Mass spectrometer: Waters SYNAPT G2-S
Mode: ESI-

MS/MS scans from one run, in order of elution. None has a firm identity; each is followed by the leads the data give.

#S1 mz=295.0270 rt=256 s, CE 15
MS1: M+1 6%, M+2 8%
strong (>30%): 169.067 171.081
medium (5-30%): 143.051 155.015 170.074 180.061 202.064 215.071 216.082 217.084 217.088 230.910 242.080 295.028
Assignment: Losses from the precursor: SO3 to 215.071. Peaks explained: 171.081 C12H11O-, 169.067 C12H9O-. Likely formula C13H12O6S ([M-H]-, ion C13H11O6S-). Confidence 0.78.
Possible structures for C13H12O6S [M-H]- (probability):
  Desmethylnaproxen-6-O-sulfate, CC(C(=O)O)c1ccc2cc(OS(=O)(=O)O)ccc2c1 (20%)
  O=C(O)CCc1ccc2cc(OS(=O)(=O)O)ccc2c1 (in silico) (3%)
  something else (77%)

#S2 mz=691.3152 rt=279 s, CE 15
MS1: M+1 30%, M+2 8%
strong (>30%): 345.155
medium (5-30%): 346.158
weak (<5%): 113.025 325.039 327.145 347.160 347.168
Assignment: Possibly a dimer of the ion at 345.155. Formula candidates: C27H51N2O18-, score 0.08.

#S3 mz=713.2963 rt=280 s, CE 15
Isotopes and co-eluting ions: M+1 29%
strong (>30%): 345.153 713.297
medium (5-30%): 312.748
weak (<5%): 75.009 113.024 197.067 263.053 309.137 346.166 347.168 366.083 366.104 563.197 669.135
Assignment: Formula candidates: C34H50O14P-, score 0.24.
